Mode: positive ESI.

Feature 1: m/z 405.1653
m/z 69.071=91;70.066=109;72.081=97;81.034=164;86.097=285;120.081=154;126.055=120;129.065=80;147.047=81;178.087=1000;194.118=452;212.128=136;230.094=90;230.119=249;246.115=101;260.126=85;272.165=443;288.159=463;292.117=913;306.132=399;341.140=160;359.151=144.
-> Small ions: 120.081 C8H10N+, 86.097 C5H12N+, 81.034 C5H5O+, 72.081 C4H10N+, 70.066 C4H8N+, 69.071 C5H9+. RT = 10.6 min

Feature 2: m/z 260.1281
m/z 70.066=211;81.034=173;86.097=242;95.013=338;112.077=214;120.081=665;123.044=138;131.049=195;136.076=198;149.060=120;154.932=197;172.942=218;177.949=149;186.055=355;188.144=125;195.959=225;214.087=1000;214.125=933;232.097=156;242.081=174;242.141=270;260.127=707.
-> Precursor loses C2H4 to 232.097, CH2O2 to 214.125, C2H6O to 214.087. Small ions: 136.076 C8H10NO+, 120.081 C8H10N+, 112.077 C6H10NO+, 95.013 C5H3O2+, 86.097 C5H12N+, 81.034 C5H5O+, 70.066 C4H8N+. RT = 10.6 min

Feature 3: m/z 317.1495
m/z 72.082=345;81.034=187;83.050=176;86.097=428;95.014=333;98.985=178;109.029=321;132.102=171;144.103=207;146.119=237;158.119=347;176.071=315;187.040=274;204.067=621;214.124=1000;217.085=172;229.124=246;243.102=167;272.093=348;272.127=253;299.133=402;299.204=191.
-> Tentative formulas, best first: C17H21N2O4+, score 0.89. The first would be C17H20N2O4 as [M+H]+. Assuming C17H21N2O4+: fragment formulas: 272.093 C15H14NO4+, 229.124 C15H17O2+, 214.124 C14H16NO+, 204.067 C11H10NO3+, 187.040 C11H7O3+, 176.071 C10H10NO2+, 158.119 C8H16NO2+, 146.119 C7H16NO2+, 144.103 C7H14NO2+, 132.102 C6H14NO2+, 109.029 C6H5O2+, 95.014 C5H3O2+, 86.097 C5H12N+, 83.050 C5H7O+, 81.034 C5H5O+, 72.082 C4H10N+. Precursor loses C2H7N to 272.093. RT = 10.6 min

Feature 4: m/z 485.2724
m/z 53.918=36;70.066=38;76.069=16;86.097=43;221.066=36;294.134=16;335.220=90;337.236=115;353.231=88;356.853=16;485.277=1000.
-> Precursor loses C5H8O4 to 353.231. Small ions: 86.097 C5H12N+, 70.066 C4H8N+. RT = 10.6 min

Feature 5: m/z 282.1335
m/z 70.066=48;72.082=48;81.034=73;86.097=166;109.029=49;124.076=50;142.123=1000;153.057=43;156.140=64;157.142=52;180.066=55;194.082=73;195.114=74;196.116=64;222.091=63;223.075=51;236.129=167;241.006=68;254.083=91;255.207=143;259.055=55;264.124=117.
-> Tentative composition C14H20NO5+. RT = 10.7 min.
Peak assignments: m/z 264.124 C14H18NO4+ (H2O lost); m/z 236.129 C13H18NO3+ (CH2O2 lost); m/z 194.082 C10H12NO3+ (C4H8O2 lost); m/z 180.066 C9H10NO3+; m/z 142.123 C8H16NO+; m/z 124.076 C7H10NO+; m/z 109.029 C6H5O2+; m/z 86.097 C5H12N+; m/z 81.034 C5H5O+; m/z 72.082 C4H10N+; m/z 70.066 C4H8N+

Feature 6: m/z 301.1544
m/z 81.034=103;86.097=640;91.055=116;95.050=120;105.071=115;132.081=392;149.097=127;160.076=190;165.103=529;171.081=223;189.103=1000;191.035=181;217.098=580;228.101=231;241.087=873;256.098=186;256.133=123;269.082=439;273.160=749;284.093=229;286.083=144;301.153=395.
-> Tentative composition C17H21N2O3+. RT = 10.7 min.
Peak assignments: m/z 301.153 C17H21N2O3+ (precursor); m/z 273.160 C16H21N2O2+ (CO lost); m/z 256.098 C15H14NO3+ (C2H7N lost); m/z 241.087 C15H13O3+ (C2H8N2 lost); m/z 217.098 C12H13N2O2+ (C5H8O lost); m/z 189.103 C11H13N2O+; m/z 171.081 C12H11O+; m/z 165.103 C9H13N2O+; m/z 160.076 C10H10NO+; m/z 149.097 C10H13O+; m/z 132.081 C9H10N+; m/z 105.071 C8H9+; m/z 95.050 C6H7O+; m/z 91.055 C7H7+; m/z 86.097 C5H12N+; m/z 81.034 C5H5O+

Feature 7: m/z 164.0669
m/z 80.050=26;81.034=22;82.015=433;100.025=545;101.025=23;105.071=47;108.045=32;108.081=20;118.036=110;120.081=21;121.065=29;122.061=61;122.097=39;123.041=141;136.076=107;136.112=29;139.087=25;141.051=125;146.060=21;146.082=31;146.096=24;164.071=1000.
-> Small ions: 105.071 C8H9+. RT = 10.7 min

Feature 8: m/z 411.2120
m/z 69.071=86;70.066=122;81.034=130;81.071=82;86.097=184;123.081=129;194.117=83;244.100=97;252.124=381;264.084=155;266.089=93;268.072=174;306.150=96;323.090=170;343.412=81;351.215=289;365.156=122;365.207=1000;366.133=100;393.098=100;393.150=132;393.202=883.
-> Small ions: 123.081 C8H11O+, 86.097 C5H12N+, 81.071 C6H9+, 81.034 C5H5O+, 70.066 C4H8N+, 69.071 C5H9+. RT = 10.7 min

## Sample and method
Source given for the study: cereal vinegar sediment (food)
MS platform: Q Exactive HF-X
Study design: Untargeted LC-MS/MS profiling of the metabolite composition of cereal vinegar sediment, a precipitate from traditional grain vinegar. Runs are replicate extracts of the same sediment in positive mode; the hepatoprotective mouse study is not part of these runs.
Material: cereal vinegar sediment
Method: positive mode, HSS T3, Q Exactive HF-X
Extract: 80% methanol
Project: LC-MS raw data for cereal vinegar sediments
